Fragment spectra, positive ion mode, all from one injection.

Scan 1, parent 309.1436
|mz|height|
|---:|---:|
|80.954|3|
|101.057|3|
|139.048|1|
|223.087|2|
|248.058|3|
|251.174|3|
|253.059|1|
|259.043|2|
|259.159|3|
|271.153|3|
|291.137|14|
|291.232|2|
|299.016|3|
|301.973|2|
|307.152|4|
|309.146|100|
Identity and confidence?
Ion formula probably C15H21N2O5+. A better scan would help confirm this. It comes off at 188 s.

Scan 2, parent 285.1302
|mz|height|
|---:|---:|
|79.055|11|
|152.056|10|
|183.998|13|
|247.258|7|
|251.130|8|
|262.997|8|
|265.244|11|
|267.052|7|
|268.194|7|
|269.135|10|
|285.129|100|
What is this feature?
The ion is C12H22NaO6+. This ion alone may not settle the call. It comes off at 191 s.

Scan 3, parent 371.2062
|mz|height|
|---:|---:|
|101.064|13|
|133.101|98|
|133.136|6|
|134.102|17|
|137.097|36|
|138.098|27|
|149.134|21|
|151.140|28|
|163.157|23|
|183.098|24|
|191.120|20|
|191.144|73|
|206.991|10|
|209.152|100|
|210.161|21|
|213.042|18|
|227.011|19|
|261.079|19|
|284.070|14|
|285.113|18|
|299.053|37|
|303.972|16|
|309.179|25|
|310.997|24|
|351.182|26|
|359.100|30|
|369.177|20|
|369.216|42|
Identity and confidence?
The ion is C19H31O7+. Some main peaks are unassigned, so the spectrum may be mixed. It comes off at 191 s.

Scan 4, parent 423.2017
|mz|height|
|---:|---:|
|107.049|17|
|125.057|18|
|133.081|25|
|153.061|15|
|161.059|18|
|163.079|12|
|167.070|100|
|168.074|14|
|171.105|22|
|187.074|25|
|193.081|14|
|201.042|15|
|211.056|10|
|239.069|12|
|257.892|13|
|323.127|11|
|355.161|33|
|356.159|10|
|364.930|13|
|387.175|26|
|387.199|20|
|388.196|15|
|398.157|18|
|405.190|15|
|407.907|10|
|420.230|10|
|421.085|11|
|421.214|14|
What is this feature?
C22H31O8+; most likely C22H30O8 as [M+H]+. No structure assigned. It comes off at 192 s.

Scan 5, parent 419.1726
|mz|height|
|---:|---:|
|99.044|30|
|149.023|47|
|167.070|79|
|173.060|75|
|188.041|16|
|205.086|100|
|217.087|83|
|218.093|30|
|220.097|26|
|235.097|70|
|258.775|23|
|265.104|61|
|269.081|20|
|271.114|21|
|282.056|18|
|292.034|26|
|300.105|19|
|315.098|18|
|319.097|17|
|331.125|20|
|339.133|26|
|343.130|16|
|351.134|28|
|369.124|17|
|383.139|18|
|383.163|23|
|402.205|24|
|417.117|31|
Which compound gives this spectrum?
Tentatively syringaresinol, COc1cc(C2OCC3C(c4cc(OC)c(O)c(OC)c4)OCC23)cc(OC)c1O (C22H26O8, [M+H]+). (p = 0.61). It comes off at 193 s.
Peaks: 99.044 C5H7O2+ | 149.023 C8H5O3+ | 167.070 C9H11O3+ | 173.060 C11H9O2+ | 205.086 C12H13O3+ | 217.087 C13H13O3+ | 218.093 C13H14O3+• | 235.097 C13H15O4+ | 269.081 C16H13O4+ | 271.114 C20H15O+ | 319.097 C20H15O4+
Ranked candidates for C22H26O8 [M+H]+: syringaresinol, COc1cc(C2OCC3C(c4cc(OC)c(O)c(OC)c4)OCC23)cc(OC)c1O 0.61 | something else 0.39

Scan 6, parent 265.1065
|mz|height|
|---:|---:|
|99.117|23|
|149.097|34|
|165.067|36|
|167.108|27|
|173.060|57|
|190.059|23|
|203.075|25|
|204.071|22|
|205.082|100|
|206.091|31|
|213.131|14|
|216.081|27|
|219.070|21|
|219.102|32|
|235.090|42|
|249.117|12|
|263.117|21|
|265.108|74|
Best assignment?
Ion formula probably C14H17O5+. A better scan would help confirm this. It comes off at 195 s.

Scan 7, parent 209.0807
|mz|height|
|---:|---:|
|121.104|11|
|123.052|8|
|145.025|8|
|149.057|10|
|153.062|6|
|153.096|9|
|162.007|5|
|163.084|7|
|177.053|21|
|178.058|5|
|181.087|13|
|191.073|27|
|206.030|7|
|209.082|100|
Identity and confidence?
C11H13O4+; most likely C11H12O4 as [M+H]+. No structure assigned. It comes off at 195 s.

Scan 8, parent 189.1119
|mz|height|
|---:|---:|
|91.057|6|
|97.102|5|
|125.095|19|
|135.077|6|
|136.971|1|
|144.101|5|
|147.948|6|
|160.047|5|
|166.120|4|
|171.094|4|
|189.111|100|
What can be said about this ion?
C9H17O4+; most likely C9H16O4 as [M+H]+. No structure assigned. It comes off at 196 s.

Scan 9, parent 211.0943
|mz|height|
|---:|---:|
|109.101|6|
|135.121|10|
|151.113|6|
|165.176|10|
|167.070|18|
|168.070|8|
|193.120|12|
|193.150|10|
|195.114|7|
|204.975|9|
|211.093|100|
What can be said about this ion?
Ion formula probably C9H16NaO4+. A better scan would help confirm this. It comes off at 197 s.

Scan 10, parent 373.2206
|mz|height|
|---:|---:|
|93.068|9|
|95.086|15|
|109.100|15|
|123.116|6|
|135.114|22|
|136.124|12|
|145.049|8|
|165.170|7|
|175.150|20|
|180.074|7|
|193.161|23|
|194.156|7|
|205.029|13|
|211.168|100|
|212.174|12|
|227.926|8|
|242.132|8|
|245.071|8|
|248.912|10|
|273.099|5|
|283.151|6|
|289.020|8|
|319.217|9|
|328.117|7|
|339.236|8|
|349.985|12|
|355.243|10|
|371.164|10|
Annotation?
C19H33O7+; most likely C19H32O7 as [M+H]+. No structure assigned. It comes off at 197 s.

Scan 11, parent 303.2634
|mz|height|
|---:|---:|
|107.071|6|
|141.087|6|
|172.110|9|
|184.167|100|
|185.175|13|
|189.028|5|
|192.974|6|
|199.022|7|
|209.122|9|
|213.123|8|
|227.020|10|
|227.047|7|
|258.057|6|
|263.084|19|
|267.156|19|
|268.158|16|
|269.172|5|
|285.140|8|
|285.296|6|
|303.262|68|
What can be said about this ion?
Ion formula probably C16H35N2O3+. A better scan would help confirm this. Some main peaks are unassigned, so the spectrum may be mixed. It comes off at 198 s.

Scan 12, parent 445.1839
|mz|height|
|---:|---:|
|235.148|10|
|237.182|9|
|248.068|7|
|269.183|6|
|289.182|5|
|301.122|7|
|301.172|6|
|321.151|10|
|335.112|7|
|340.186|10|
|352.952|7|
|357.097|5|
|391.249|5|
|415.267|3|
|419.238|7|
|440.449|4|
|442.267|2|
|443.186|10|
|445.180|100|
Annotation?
Ion formula probably C22H30NaO8+. A better scan would help confirm this. It comes off at 199 s.

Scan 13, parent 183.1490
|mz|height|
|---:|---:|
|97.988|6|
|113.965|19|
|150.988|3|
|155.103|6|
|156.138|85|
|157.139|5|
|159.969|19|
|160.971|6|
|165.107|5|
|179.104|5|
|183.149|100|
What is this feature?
C10H19N2O+; most likely C10H18N2O as [M+H]+. No structure assigned. (p = 0.87). It comes off at 202 s.
Peaks: 156.138 C9H18NO+ | 183.149 C10H19N2O+ precursor

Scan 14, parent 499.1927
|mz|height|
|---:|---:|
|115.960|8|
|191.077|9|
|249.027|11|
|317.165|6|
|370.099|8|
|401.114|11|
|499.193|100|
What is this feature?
Ion formula probably C25H32NaO9+. This ion alone may not settle the call. It comes off at 204 s.

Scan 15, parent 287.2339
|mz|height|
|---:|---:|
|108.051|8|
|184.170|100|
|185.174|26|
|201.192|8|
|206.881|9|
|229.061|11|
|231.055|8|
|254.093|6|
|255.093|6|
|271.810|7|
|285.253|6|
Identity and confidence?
C15H31N2O3+; most likely C15H30N2O3 as [M+H]+. No structure assigned. A better scan would help confirm this. (p = 0.74). It comes off at 204 s.
Peaks: 184.170 C11H22NO+
Ranked candidates for C15H30N2O3 [M+H]+: carboxymethyl-dimethyl-[3-(octanoylamino)propyl]azanium, CCCCCCCC(=O)NCCC[N+](C)(C)CC(=O)[O-] 0.38 | something else 0.62

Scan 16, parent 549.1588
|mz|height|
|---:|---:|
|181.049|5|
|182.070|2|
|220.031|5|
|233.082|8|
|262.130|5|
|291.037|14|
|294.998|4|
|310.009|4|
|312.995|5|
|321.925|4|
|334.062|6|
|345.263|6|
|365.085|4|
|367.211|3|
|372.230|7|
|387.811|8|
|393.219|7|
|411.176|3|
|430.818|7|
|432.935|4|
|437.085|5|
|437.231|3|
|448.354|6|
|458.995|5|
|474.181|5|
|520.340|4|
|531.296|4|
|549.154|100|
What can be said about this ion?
Ion formula probably C24H30NaO13+. A better scan would help confirm this. It comes off at 206 s.

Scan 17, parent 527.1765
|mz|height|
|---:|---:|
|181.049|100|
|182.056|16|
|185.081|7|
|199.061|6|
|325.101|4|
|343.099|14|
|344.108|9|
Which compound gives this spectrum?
Tentatively COc1cc(C(=O)OCC2OC(Oc3cc(OC)c(OC)c(OC)c3)C(O)C(O)C2O)cc(OC)c1O or a related isomer (C24H30O13, [M+H]+). (p = 0.52). It comes off at 207 s.
Peaks: 181.049 C9H9O4+ | 182.056 C9H10O4+• | 185.081 C9H13O4+ | 199.061 C9H11O5+
Ranked candidates for C24H30O13 [M+H]+: COc1cc(C(=O)OCC2OC(Oc3cc(OC)c(OC)c(OC)c3)C(O)C(O)C2O)cc(OC)c1O 0.12 | COc1cc(OC)c(OC2OC(COC(=O)c3cc(OC)c(O)c(OC)c3)C(O)C(O)C2O)c(OC)c1 (in silico) 0.04 | something else 0.84

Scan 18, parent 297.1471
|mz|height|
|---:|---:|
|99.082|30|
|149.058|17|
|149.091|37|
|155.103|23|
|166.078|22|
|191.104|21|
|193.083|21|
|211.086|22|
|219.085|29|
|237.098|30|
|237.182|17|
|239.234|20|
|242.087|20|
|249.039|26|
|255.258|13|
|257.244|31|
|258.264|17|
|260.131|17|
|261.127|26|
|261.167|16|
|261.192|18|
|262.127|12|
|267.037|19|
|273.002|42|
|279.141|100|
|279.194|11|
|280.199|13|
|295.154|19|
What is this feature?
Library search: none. No confident formula. Mass differences fit 2 H2O to 261.127. Small ions: 149.091 C5H13N2O3+. It comes off at 208 s.

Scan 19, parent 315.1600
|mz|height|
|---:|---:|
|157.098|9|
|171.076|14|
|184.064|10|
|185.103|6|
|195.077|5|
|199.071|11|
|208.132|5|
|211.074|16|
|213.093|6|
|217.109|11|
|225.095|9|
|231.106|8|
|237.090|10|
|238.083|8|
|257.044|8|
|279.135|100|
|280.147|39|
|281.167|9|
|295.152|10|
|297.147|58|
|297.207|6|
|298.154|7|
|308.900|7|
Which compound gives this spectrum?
C19H23O4+; most likely C19H22O4 as [M+H]+. No structure assigned. It comes off at 216 s.

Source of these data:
Organism or sample type: Homo sapiens
Acquired on: maXis
Preparation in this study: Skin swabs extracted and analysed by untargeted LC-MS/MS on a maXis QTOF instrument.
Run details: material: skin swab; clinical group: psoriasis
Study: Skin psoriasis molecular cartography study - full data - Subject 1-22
